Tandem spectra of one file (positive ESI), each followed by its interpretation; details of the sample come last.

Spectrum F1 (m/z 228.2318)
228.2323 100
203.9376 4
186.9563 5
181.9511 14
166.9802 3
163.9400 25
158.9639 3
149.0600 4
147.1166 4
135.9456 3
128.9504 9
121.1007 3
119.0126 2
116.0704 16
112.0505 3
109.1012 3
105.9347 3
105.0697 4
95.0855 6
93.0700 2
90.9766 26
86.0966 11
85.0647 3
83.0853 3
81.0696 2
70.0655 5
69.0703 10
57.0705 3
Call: Tentative composition C14H30NO+. This scan alone may not settle the call. Retention 1.3 min.

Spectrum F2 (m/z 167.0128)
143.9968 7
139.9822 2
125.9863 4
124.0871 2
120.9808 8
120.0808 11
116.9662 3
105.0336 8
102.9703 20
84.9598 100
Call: Reads as inorganic or metal-containing ion. Confidence 0.80. Retention 1.4 min.

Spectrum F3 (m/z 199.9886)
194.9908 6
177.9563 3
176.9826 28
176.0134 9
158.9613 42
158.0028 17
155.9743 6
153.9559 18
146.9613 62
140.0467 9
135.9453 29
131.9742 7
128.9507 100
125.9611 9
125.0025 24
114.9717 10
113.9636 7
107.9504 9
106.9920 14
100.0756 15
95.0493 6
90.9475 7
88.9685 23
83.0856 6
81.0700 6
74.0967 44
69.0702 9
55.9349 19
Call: Reads as inorganic or metal-containing ion. Confidence 0.80. Retention 1.4 min.

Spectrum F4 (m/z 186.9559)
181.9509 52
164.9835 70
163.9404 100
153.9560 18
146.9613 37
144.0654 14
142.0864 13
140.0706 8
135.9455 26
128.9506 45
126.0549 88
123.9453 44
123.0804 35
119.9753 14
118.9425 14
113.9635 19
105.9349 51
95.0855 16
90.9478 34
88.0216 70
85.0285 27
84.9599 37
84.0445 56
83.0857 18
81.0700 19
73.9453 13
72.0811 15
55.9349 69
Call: Reads as inorganic or metal-containing ion. Confidence 0.80. Retention 1.4 min.

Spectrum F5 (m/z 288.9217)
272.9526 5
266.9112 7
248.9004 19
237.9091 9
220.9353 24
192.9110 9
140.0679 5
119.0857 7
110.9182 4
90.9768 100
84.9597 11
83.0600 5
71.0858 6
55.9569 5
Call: Reads as inorganic or metal-containing ion. Confidence 0.80. Retention 1.4 min.

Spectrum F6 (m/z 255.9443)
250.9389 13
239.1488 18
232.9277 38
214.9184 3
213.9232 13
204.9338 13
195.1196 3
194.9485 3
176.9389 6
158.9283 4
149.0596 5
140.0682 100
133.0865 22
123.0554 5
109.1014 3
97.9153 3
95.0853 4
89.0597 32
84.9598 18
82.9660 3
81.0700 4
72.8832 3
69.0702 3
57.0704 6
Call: Reads as inorganic or metal-containing ion. Confidence 0.80. Retention 1.4 min.

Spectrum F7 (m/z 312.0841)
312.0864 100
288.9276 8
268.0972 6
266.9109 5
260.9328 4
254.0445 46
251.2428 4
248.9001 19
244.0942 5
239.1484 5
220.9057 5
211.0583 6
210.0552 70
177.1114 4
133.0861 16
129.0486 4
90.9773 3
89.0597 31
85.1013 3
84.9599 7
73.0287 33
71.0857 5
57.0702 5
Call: Ion formula C12H15N4O4S+; adduct and structure open. The selected precursor is its M+1 isotope peak. Retention 1.4 min.

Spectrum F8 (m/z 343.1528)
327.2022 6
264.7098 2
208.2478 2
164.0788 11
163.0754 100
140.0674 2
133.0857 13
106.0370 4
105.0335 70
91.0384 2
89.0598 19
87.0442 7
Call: Tentatively Di(propylene glycol) dibenzoate, CC(COCC(C)OC(=O)c1ccccc1)OC(=O)c1ccccc1 (C20H22O5, [M+H]+). Confidence 0.59. Retention 1.4 min.
Possible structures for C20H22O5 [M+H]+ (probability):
  0.59 Di(propylene glycol) dibenzoate, CC(COCC(C)OC(=O)c1ccccc1)OC(=O)c1ccccc1
  0.11 2-(2-benzoyloxypropoxy)propyl benzoate, CC(COC(=O)c1ccccc1)OCC(C)OC(=O)c1ccccc1
  0.10 3-(3-benzoyloxypropoxy)propyl benzoate, O=C(OCCCOCCCOC(=O)c1ccccc1)c1ccccc1
  0.09 2-(1-benzoyloxypropan-2-yloxy)propyl benzoate, CC(COC(=O)c1ccccc1)OC(C)COC(=O)c1ccccc1
  0.11 not listed
Peak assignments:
  87.0442: C4H7O2+
  105.0335: C7H5O+
  163.0754: C10H11O2+ (loss of C10H12O3)

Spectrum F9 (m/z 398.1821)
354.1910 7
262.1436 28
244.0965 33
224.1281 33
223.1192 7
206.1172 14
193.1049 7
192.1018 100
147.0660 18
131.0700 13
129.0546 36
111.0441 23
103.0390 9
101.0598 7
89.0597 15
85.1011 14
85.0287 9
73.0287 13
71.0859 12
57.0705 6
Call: Tentative composition C19H28NO8+. This scan alone may not settle the call. Confidence 0.72. Retention 1.4 min.
Peak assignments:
  57.0705: C4H9+
  71.0859: C5H11+
  73.0287: C3H5O2+
  85.0287: C4H5O2+
  85.1011: C6H13+
  89.0597: C4H9O2+
  101.0598: C5H9O2+
  103.0390: C4H7O3+
  111.0441: C6H7O2+
  129.0546: C6H9O3+
  131.0700: C6H11O3+
  147.0660: C6H11O4+
  192.1018: C11H14NO2+
  206.1172: C12H16NO2+ (loss of C7H12O6)
  224.1281: C12H18NO3+ (loss of C7H10O5)
  262.1436: C15H20NO3+ (loss of C4H8O5)
  354.1910: C18H28NO6+ (loss of CO2)

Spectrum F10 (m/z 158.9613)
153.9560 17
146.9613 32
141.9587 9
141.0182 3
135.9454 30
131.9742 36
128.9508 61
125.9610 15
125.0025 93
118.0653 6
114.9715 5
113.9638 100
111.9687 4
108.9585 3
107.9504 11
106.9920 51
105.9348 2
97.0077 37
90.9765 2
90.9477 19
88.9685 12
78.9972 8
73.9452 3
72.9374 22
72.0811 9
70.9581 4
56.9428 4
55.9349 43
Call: Reads as inorganic or metal-containing ion. Confidence 0.80. Retention 1.5 min.

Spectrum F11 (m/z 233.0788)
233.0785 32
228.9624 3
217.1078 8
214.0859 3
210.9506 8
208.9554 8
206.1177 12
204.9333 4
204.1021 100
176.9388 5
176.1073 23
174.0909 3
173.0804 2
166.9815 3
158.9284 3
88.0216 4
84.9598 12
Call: Tentative composition C11H14NaO4+. Another ion of the same compound would help confirm this. Much of the strong signal is not assigned to this ion. Retention 1.5 min.

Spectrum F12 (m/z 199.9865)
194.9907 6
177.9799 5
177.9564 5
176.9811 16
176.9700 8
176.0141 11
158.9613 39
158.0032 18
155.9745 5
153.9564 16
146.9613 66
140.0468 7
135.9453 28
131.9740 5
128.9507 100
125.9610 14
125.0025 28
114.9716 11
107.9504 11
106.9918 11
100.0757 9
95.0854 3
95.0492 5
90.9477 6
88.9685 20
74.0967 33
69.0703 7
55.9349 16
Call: Reads as inorganic or metal-containing ion. Confidence 0.80. Retention 1.5 min.

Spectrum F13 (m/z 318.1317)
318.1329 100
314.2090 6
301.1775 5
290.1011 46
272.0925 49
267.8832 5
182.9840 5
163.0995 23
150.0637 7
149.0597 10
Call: Tentative composition C17H20NO5+. This scan alone may not settle the call. Confidence 0.68. Retention 1.6 min.
Peak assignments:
  149.0597: C9H9O2+ (loss of C8H11NO3)
  163.0995: C10H13NO+•
  272.0925: C15H14NO4+ (loss of C2H6O)
  290.1011: C15H16NO5+ (loss of C2H4)
  318.1329: C17H20NO5+ (precursor)

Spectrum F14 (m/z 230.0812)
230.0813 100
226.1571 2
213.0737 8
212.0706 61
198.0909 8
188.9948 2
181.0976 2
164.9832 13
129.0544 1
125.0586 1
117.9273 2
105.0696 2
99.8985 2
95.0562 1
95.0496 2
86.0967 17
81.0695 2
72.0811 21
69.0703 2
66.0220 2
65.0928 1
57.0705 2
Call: Tentative composition C13H12NO3+. Retention 1.6 min.

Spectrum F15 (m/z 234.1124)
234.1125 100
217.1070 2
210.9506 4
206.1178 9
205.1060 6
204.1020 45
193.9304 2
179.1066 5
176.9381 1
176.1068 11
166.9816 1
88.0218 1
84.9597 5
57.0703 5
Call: Likely formula C13H15NO3 ([M+H]+, ion C13H16NO3+). Confidence 0.74. Retention 1.6 min.
Peak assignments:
  57.0703: C4H9+ (loss of C9H7NO3)
  176.1068: C11H14NO+ (loss of C2H2O2)
  179.1066: C11H15O2+ (loss of C2HNO)
  204.1020: C12H14NO2+ (loss of CH2O)
  206.1178: C12H16NO2+ (loss of CO)
  234.1125: C13H16NO3+ (precursor)

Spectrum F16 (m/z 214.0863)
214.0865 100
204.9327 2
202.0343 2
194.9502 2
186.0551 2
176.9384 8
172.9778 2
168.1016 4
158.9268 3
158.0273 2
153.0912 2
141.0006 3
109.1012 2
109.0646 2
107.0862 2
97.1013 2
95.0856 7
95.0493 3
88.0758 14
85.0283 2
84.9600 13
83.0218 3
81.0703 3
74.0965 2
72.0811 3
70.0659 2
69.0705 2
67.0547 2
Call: Tentative composition C13H12NO2+. Another ion of the same compound would help confirm this. Retention 1.6 min.

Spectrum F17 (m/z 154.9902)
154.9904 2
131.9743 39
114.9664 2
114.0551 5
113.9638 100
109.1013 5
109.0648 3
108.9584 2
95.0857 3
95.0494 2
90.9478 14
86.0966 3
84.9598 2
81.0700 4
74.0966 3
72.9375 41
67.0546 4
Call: Reads as inorganic or metal-containing ion. Confidence 0.80. Retention 1.6 min.

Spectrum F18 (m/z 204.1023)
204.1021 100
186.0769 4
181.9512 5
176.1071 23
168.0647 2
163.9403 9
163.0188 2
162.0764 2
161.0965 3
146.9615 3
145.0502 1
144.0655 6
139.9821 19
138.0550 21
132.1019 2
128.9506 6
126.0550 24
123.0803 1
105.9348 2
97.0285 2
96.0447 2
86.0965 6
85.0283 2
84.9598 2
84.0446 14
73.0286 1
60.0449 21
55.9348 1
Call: Tentative composition C12H14NO2+. The call may need more than this one scan. Confidence 0.82. Retention 1.6 min.
Peak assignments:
  60.0449: C2H6NO+ (loss of C10H8O)
  73.0286: C3H5O2+ (loss of C9H9N)
  84.0446: C4H6NO+ (loss of C8H8O)
  85.0283: C4H5O2+ (loss of C8H9N)
  96.0447: C5H6NO+ (loss of C7H8O)
  97.0285: C5H5O2+ (loss of C7H9N)
  123.0803: C8H11O+ (loss of C4H3NO)
  126.0550: C6H8NO2+ (loss of C6H6)
  138.0550: C7H8NO2+ (loss of C5H6)
  161.0965: C11H13O+ (loss of HNCO)
  176.1071: C11H14NO+ (loss of CO)
  204.1021: C12H14NO2+ (precursor)

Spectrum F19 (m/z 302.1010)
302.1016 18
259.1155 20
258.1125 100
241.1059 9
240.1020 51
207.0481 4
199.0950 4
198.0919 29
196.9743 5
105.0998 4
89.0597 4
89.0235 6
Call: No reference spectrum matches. Candidate ion formulas, none certain: C16H16NO5+ (63% of fragment height). Mass differences fit CO2 to 258.1125. Low-mass fragments fit 89.0235 C3H5O3+. Retention 1.7 min.

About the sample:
Organism or sample type: Mus musculus
Acquired on: Q Exactive
Method: C18 UHPLC, Q Exactive, positive mode
Material: feces
Strain: C57BL/6N
Run type: standard
Dataset: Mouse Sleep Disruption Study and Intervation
